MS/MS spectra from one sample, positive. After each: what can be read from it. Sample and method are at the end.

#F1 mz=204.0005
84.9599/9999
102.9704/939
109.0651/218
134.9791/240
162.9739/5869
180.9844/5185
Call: Likely inorganic or metal-containing ion. Estimated probability 0.80. Retention time: 3.3 min.

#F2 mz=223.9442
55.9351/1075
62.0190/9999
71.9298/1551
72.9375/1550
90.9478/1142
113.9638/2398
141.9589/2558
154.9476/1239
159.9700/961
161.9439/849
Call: Likely inorganic or metal-containing ion. Estimated probability 0.80. Retention time: 3.6 min.

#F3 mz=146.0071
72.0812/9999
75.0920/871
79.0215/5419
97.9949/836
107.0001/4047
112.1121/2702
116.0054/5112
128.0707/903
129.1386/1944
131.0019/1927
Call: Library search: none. Formula: undetermined. Retention time: 3.7 min.

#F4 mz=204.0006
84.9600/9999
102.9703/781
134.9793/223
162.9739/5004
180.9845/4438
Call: Likely inorganic or metal-containing ion. Estimated probability 0.80. Retention time: 3.9 min.

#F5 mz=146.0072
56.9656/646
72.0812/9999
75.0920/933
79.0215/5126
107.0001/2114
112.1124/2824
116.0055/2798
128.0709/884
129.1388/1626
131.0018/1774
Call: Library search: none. Formula: undetermined. Retention time: 4.1 min.

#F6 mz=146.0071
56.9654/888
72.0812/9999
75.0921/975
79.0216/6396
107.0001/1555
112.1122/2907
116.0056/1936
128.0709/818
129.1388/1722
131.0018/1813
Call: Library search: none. Formula: undetermined. Retention time: 4.5 min.

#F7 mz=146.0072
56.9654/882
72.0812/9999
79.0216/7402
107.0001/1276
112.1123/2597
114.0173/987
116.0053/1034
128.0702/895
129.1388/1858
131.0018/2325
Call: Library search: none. Formula: undetermined. Retention time: 5.5 min.

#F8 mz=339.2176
81.0701/581 [C6H9+]
95.0857/593 [C7H11+]
151.0757/855 [C9H11O2+]
169.0860/637 [C9H13O3+]
183.0655/611 [C9H11O4+]
197.0811/9999 [C10H13O4+]
223.0971/505 [C12H15O4+]
261.1859/609 [C17H25O2+ loss of C2H6O3]
289.1807/1484 [C18H25O3+ loss of CH6O2]
321.2067/1086 [C19H29O4+ loss of H2O]
Call: [M+H]+ of C19H30O5; probably idebenone, COC1=C(OC)C(=O)C(CCCCCCCCCCO)=C(C)C1=O or a near isomer. Estimated probability 0.83. Retention time: 5.6 min.
Structure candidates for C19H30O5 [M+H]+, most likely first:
idebenone, COC1=C(OC)C(=O)C(CCCCCCCCCCO)=C(C)C1=O: 0.49
COC1=CC(=O)C(=O)C(CCCCCCCCCCCO)=C1OC: 0.10
COC1=CC(=O)C(OC)=C(CCCCCCCCCCCO)C1=O: 0.07
none of these: 0.34

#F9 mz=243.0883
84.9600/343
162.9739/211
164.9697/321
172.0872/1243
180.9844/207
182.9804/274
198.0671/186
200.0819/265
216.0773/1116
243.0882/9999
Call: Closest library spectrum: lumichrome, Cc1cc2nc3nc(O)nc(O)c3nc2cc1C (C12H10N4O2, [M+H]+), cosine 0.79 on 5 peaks; too weak to name it. Ranked ion formulas (unconfirmed): C12H11N4O2+, score 0.80. Top candidate: [M+H]+ of C12H10N4O2. Assuming C12H11N4O2+: peaks explained: 216.0773 C11H10N3O2+, 200.0819 C11H10N3O+, 198.0671 C11H8N3O+, 172.0872 C10H10N3+. Losses from the precursor: HCN to 216.0773, HNCO to 200.0819, CH3NO to 198.0671. Retention time: 5.8 min.

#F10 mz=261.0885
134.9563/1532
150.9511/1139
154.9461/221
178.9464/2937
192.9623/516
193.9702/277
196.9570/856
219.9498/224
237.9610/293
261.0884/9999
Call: Likely inorganic or metal-containing ion. Estimated probability 0.80. Retention time: 5.9 min.

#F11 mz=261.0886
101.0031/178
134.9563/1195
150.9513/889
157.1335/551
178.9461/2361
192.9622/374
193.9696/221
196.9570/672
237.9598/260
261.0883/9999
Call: Likely inorganic or metal-containing ion. Estimated probability 0.80. Retention time: 6.5 min.

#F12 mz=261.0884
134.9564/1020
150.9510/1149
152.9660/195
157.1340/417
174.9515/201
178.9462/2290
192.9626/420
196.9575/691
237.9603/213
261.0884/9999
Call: Likely inorganic or metal-containing ion. Estimated probability 0.80. Retention time: 6.8 min.

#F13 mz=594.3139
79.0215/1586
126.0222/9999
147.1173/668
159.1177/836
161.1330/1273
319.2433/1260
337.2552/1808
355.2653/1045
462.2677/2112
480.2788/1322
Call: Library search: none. Formula: undetermined. Retention time: 6.9 min.

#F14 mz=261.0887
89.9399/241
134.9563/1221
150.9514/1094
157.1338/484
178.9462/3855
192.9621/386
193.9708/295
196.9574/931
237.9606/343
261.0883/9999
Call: Likely inorganic or metal-containing ion. Estimated probability 0.80. Retention time: 7.5 min.

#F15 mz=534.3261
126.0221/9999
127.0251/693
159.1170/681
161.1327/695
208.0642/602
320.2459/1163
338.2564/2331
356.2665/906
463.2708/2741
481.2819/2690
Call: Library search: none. Formula: undetermined. Retention time: 8.1 min.

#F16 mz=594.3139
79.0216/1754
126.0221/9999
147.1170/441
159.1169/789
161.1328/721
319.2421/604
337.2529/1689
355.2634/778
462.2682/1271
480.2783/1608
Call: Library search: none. Formula: undetermined. Retention time: 8.3 min.

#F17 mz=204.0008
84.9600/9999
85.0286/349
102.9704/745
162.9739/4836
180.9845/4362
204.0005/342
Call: Likely inorganic or metal-containing ion. Estimated probability 0.80. Retention time: 8.5 min.

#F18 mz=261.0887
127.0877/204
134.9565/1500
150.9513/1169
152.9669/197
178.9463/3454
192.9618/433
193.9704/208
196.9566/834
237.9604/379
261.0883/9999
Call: Likely inorganic or metal-containing ion. Estimated probability 0.80. Retention time: 8.6 min.

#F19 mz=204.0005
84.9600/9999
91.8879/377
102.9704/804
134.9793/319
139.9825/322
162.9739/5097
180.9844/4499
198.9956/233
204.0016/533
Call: Likely inorganic or metal-containing ion. Estimated probability 0.80. Retention time: 9.3 min.

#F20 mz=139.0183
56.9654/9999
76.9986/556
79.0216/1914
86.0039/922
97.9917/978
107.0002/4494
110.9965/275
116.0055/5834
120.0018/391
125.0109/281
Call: Probably not a sample metabolite as such: calcium adduct ion, CaC4H7N2O+. This scan alone may not settle the call. Estimated probability 0.91. Retention time: 9.4 min.

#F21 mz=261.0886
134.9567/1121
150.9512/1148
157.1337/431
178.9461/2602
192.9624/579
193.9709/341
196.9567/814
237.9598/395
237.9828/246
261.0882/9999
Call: Likely inorganic or metal-containing ion. Estimated probability 0.80. Retention time: 9.5 min.

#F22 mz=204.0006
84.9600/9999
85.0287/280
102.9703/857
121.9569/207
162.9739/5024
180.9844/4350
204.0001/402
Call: Likely inorganic or metal-containing ion. Estimated probability 0.80. Retention time: 9.8 min.

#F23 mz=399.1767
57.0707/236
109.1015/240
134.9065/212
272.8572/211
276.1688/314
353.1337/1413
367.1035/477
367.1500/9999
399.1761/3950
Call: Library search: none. Formula: undetermined. Losses from the precursor: CH4O to 367.1500, C2H6O to 353.1337. Retention time: 10.3 min.

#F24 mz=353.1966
181.0864/972 [C10H13O3+]
187.1482/1067 [C14H19+]
197.0811/9809 [C10H13O4+]
197.1317/921
215.1433/2925 [C15H19O+]
243.1391/1344 [C16H19O2+]
275.1645/9999 [C17H23O3+ loss of C2H6O3]
303.1591/1039 [C18H23O4+ loss of CH6O2]
307.1905/1068 [C18H27O4+ loss of CH2O2]
335.1858/4699 [C19H27O5+ loss of H2O]
Call: [M+H]+ of C19H28O6, probably COC1=C(OC)C(=O)C(CCCCCCCCCC(=O)O)=C(C)C1=O. Estimated probability 0.77. Retention time: 10.3 min.
Structure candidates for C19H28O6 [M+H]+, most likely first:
COC1=C(OC)C(=O)C(CCCCCCCCCC(=O)O)=C(C)C1=O: 0.77
none of these: 0.23

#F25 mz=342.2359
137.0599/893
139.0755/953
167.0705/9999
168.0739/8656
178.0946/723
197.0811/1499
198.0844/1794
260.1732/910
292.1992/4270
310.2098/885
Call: Tentative composition C19H33O5+. The selected precursor is its M+1 isotope peak. Retention time: 10.5 min.

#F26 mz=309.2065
95.0857/504 [C7H11+]
137.0600/1246 [C8H9O2+]
139.0756/710 [C8H11O2+]
165.0913/543 [C10H13O2+]
167.0706/9999 [C9H11O3+]
175.0756/427
177.0914/760 [C11H13O2+]
179.0705/724 [C10H11O3+]
193.0863/696 [C11H13O3+]
291.1959/3383 [C18H27O3+ loss of H2O]
Call: Tentative composition C18H29O4+. Estimated probability 0.89. Retention time: 10.5 min.

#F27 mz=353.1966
151.0756/989 [C9H11O2+]
181.0864/945 [C10H13O3+]
187.1481/960 [C14H19+]
197.0811/9999 [C10H13O4+]
215.1434/3174 [C15H19O+]
243.1387/1579 [C16H19O2+]
247.1700/891 [C16H23O2+]
275.1646/8490 [C17H23O3+ loss of C2H6O3]
303.1598/812 [C18H23O4+ loss of CH6O2]
335.1858/3545 [C19H27O5+ loss of H2O]
Call: [M+H]+ of C19H28O6, probably COC1=C(OC)C(=O)C(CCCCCCCCCC(=O)O)=C(C)C1=O. Estimated probability 0.77. Retention time: 10.6 min.
Structure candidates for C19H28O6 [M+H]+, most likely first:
COC1=C(OC)C(=O)C(CCCCCCCCCC(=O)O)=C(C)C1=O: 0.77
none of these: 0.23

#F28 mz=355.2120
57.0705/2790 [C4H9+]
153.0550/5678 [C8H9O3+]
179.0342/9999 [C9H7O4+]
211.0602/2800 [C10H11O5+]
217.1592/3191 [C15H21O+]
227.1428/2949 [C16H19O+]
243.1021/4650
245.1547/3271 [C16H21O2+]
277.1801/2468 [C17H25O3+ loss of C2H6O3]
305.1758/5683 [C18H25O4+ loss of CH6O2]
Call: C19H31O6+; most likely C19H30O6 as [M+H]+. No structure assigned. Estimated probability 0.89. Retention time: 10.7 min.

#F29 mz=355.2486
137.0600/2129 [C8H9O2+]
153.0549/5517 [C8H9O3+]
167.0706/9999 [C9H11O3+]
179.0341/7299
181.0862/6576 [C10H13O3+]
211.0610/2115
243.1023/1597
277.1800/2514 [C17H25O3+ loss of C3H10O2]
291.1955/1993 [C18H27O3+ loss of C2H8O2]
305.2127/1736
Call: C20H35O5+; most likely C20H34O5 as [M+H]+. No structure assigned. Estimated probability 0.82. Retention time: 10.8 min.

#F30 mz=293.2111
145.1015/2617 [C11H13+]
159.1172/1412 [C12H15+]
163.1122/1992 [C11H15O+]
177.1278/1378 [C12H17O+]
187.1122/2306
191.1070/2678 [C12H15O2+]
201.1638/1797 [C15H21+ loss of C3H8O3]
229.1580/2068
261.1855/8593 [C17H25O2+ loss of CH4O]
293.2114/9999 [C18H29O3+ precursor]
Call: Tentative composition C18H29O3+. Estimated probability 0.53. Retention time: 10.8 min.

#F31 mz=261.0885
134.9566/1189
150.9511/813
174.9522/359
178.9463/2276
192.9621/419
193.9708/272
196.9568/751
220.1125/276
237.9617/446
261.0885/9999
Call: Likely inorganic or metal-containing ion. Estimated probability 0.80. Retention time: 11.2 min.

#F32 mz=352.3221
67.0547/3703 [C5H7+]
69.0703/2478 [C5H9+]
80.9481/2058
81.0701/7704 [C6H9+]
83.0860/2328 [C6H11+]
95.0856/7616 [C7H11+]
109.1012/5004 [C8H13+]
123.1169/2353 [C9H15+]
335.2951/9999 [C22H39O2+ loss of NH3]
352.3217/2966 [C22H42NO2+ precursor]
Call: A weak lead: FA 22:3, C22H38O2, [M+NH4]+. Estimated probability 0.53. Retention time: 11.8 min.

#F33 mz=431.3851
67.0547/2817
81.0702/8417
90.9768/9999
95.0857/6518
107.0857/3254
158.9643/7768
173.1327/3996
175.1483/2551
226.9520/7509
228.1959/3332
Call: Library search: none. Formula: undetermined. Retention time: 12.1 min.

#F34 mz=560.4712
55.0185/3925 [C3H3O+]
73.0289/748 [C3H5O2+]
74.0968/747
89.0057/2095 [C3H5OS+]
91.8868/1435
105.0007/1400 [C3H5O2S+]
115.0215/3747 [C5H7OS+]
143.0164/9999 [C6H7O2S+]
329.2151/2541
492.4049/1161
Call: Tentatively dodecyl 3-(3-oxo-3-tetradecoxypropyl)sulfanylpropanoate, CCCCCCCCCCCCCCOC(=O)CCSCCC(=O)OCCCCCCCCCCCC or a related isomer (C32H62O4S, [M+NH4]+). Likely class: Carboxylic acids and derivatives. Estimated probability 0.69. Retention time: 12.3 min.
Structure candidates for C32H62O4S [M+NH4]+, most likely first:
dodecyl 3-(3-oxo-3-tetradecoxypropyl)sulfanylpropanoate, CCCCCCCCCCCCCCOC(=O)CCSCCC(=O)OCCCCCCCCCCCC: 0.69
none of these: 0.31

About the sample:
Species: Mus musculus
Acquired on: Q Exactive
Preparation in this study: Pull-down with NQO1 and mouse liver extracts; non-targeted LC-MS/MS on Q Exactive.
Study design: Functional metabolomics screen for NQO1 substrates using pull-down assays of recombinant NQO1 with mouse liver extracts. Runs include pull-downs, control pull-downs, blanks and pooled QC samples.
Material: liver extract
Project: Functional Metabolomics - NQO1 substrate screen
